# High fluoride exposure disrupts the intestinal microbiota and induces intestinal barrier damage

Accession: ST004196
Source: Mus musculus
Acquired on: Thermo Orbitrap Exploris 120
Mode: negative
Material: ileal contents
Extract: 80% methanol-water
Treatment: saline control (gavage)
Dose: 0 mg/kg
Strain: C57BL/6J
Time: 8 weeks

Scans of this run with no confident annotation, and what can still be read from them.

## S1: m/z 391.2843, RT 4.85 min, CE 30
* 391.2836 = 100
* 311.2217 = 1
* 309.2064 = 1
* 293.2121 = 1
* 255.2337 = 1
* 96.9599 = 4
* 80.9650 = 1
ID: Best ion formula, uncertain: C24H39O4-. This scan alone may not settle the call.

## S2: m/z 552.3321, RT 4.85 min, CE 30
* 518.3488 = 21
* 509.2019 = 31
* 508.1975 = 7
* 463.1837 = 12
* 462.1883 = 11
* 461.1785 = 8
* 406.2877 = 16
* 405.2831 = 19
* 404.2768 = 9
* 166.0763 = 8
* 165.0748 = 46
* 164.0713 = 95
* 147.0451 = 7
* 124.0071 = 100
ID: Best ion formula, uncertain: C33H46NO6-. Much of the strong signal is not assigned to this ion.

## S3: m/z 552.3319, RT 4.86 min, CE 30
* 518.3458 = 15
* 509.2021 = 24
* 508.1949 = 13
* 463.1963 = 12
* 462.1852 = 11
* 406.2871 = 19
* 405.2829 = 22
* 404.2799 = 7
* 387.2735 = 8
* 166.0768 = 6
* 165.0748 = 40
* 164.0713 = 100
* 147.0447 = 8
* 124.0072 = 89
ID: Best ion formula, uncertain: C33H46NO6-. Much of the strong signal is not assigned to this ion.

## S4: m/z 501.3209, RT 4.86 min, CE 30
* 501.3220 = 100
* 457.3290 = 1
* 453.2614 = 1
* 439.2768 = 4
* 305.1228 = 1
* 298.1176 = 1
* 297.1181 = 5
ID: Best ion formula, uncertain: C30H45O6-. This scan alone may not settle the call.

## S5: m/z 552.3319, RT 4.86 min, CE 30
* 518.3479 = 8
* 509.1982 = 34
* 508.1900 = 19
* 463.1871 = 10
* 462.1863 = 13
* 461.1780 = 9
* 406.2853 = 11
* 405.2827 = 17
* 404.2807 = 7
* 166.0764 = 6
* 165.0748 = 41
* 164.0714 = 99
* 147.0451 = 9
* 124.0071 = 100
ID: Best ion formula, uncertain: C33H46NO6-. Much of the strong signal is not assigned to this ion.

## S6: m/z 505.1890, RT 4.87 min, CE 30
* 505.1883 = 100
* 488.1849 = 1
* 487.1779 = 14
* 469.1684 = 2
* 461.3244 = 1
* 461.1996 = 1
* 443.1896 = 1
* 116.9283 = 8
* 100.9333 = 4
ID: Neutral losses: H2O to 487.1779, 2 H2O to 469.1684. Formula: undetermined. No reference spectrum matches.

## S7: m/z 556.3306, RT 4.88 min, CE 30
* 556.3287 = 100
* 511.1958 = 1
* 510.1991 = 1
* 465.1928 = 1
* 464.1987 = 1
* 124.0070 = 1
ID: Best ion formula, uncertain: C29H50NO7S-. Another ion of the same compound would help confirm this.

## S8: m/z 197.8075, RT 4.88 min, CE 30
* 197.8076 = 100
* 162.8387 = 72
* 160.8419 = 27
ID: Likely inorganic or metal-containing ion. (p = 0.65)

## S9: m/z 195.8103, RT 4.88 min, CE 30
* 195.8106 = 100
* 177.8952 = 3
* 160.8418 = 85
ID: Likely inorganic or metal-containing ion. This scan alone may not settle the call. (p = 0.78)

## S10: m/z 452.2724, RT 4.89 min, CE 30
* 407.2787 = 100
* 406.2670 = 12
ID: Composition C25H39O7-; not identified further. Likely class: Steroids and steroid derivatives. The selected precursor is its M+1 isotope peak. (p = 0.98)

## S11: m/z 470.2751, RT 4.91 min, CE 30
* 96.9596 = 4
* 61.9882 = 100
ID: Best ion formula, uncertain: C24H40NO8-. (p = 0.81)

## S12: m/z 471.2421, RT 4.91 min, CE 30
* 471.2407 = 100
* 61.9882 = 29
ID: Composition C24H39O7S-; not identified further. This scan alone may not settle the call. The spectrum may be mixed.

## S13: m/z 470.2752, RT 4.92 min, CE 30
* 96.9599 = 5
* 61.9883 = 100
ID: Best ion formula, uncertain: C24H40NO8-. (p = 0.81)

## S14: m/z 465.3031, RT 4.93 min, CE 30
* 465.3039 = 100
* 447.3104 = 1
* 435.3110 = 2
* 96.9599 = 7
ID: Tentatively cholesterol sulfate, CC(C)CCCC(C)C1CCC2C3CC=C4CC(OS(=O)(=O)O)CCC4(C)C3CCC12C or a related isomer (C27H46O4S, [M-H]-). Likely class: Steroids and steroid derivatives. (p = 0.52).
Fragment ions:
- m/z 96.9599 HO4S-
- m/z 465.3039 precursor
Structure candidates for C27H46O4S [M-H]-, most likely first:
- 36% cholesterol sulfate, CC(C)CCCC(C)C1CCC2C3CC=C4CC(OS(=O)(=O)O)CCC4(C)C3CCC12C
- 12% CC(C)CCCC(C)C1CCC2C3CC=C4C(OS(=O)(=O)O)CCCC4(C)C3CCC12C
- 8% CC(CCC(C)(C)C)C1CCC2C3CC=C4CC(OS(=O)(=O)O)CCC4(C)C3CCC12C
- 5% CC(C)CCCC(C)C1CC2C3CC=C4CC(OS(=O)(=O)O)CCC4(C)C3CCC2(C)C1
- 3% CC(C)CCCC(C)C1CCC2C3CC=C4CCCC(OS(=O)(=O)O)C4(C)C3CCC12C
- 36% something else

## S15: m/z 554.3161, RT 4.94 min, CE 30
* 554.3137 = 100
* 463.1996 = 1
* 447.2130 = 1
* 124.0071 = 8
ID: Ion C29H48NO7S-, likely [M-H]- of C29H49NO7S; structure open. (p = 0.81).
Fragment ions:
- m/z 124.0071 C2H6NO3S-
- m/z 554.3137 precursor

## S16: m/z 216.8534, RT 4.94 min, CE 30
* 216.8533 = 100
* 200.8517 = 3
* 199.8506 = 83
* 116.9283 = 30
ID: Likely inorganic or metal-containing ion. (p = 0.80)

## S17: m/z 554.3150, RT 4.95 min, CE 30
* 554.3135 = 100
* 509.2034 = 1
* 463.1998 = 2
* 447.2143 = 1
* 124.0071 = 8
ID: Ion C29H48NO7S-, likely [M-H]- of C29H49NO7S; structure open. Likely class: Steroids and steroid derivatives. (p = 0.83).
Fragment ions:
- m/z 124.0071 C2H6NO3S-
- m/z 554.3135 precursor

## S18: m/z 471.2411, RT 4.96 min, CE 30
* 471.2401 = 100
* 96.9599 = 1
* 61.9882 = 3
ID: Best ion formula, uncertain: C24H39O7S-.

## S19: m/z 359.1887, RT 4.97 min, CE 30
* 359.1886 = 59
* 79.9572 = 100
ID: Best ion formula, uncertain: C18H31O5S-. (p = 0.67).
Structure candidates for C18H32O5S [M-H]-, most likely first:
- 18% 12-sulfooctadeca-9,12-dienoic acid, CCCCCC=C(CC=CCCCCCCCC(=O)O)S(=O)(=O)O
- 5% 2-sulfooctadeca-9,12-dienoic acid, CCCCCC=CCC=CCCCCCCC(C(=O)O)S(=O)(=O)O
- 77% something else

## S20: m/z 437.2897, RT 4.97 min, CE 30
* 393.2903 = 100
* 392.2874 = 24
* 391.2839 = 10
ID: Best ion formula, uncertain: C25H41O6-. Much of the strong signal is not assigned to this ion.

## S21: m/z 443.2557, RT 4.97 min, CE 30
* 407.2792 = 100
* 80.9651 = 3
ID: Best ion formula, uncertain: C24H40ClO5-. (p = 0.52).
Fragment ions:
- m/z 407.2792 C24H39O5-
Structure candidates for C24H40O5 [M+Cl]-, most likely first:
- 22% cholic acid, CC(CCC(=O)O)C1CCC2C3C(O)CC4CC(O)CCC4(C)C3CC(O)C12C
- 4% Muricholic acid, CC(CCC(=O)O)C1CCC2C3C(O)C(O)C4CC(O)CCC4(C)C3CCC12C
- 4% 1,3,12-Trihydroxycholan-24-oic acid, CC(CCC(=O)O)C1CCC2C3CCC4CC(O)CC(O)C4(C)C3CC(O)C12C
- 70% something else

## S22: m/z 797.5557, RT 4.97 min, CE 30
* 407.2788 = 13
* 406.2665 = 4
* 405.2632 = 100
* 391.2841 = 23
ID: Best ion formula, uncertain: C48H77O9-. (p = 0.54).
Fragment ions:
- m/z 391.2841 C24H39O4-
- m/z 405.2632 C24H37O5-
- m/z 407.2788 C24H39O5-

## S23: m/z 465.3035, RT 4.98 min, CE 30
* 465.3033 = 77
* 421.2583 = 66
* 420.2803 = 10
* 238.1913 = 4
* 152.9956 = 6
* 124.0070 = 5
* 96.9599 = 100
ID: [M-H]- of C27H46O4S; probably cholesterol sulfate, CC(C)CCCC(C)C1CCC2C3CC=C4CC(OS(=O)(=O)O)CCC4(C)C3CCC12C or a near isomer. Likely class: Steroids and steroid derivatives. (p = 0.78).
Fragment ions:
- m/z 96.9599 HO4S-
- m/z 465.3033 precursor

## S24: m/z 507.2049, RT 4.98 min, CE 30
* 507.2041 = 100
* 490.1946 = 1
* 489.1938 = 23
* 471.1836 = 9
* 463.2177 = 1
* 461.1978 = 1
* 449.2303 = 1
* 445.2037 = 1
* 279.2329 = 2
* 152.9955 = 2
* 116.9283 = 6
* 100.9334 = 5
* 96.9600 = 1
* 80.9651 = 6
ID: Neutral losses: H2O to 489.1938, 2 H2O to 471.1836. Tentative formulas, best first: C26H35O8S- 0.40. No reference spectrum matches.

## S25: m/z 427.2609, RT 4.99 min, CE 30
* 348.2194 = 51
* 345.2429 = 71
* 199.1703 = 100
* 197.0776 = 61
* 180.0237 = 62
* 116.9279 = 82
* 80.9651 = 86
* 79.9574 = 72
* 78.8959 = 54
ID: Composition C24H40ClO4-; not identified further. This scan alone may not settle the call. Much of the strong signal is not assigned to this ion.

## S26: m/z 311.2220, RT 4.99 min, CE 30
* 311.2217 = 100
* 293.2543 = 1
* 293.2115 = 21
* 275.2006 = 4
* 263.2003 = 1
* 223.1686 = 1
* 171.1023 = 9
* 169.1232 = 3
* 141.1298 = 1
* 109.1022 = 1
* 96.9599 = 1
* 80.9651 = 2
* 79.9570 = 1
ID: A weak lead: FA 18:2;O2, C18H32O4, [M-H]-. (p = 0.65).
Fragment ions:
- m/z 109.1022 C8H13-
- m/z 169.1232 C10H17O2-
- m/z 171.1023 C9H15O3-
- m/z 263.2003 C17H27O2-
- m/z 275.2006 C18H27O2-
- m/z 293.2115 C18H29O3-
- m/z 311.2217 precursor

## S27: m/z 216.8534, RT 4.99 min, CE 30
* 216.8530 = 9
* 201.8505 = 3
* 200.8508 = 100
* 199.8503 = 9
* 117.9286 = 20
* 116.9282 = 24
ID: Likely inorganic or metal-containing ion. (p = 0.80)

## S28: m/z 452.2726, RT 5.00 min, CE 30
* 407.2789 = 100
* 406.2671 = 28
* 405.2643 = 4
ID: Composition C25H39O7-; not identified further. The selected precursor is its M+1 isotope peak. (p = 0.98)

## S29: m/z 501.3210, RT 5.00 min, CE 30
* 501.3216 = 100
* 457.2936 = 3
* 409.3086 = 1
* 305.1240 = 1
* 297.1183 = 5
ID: Best ion formula, uncertain: C30H45O6-.
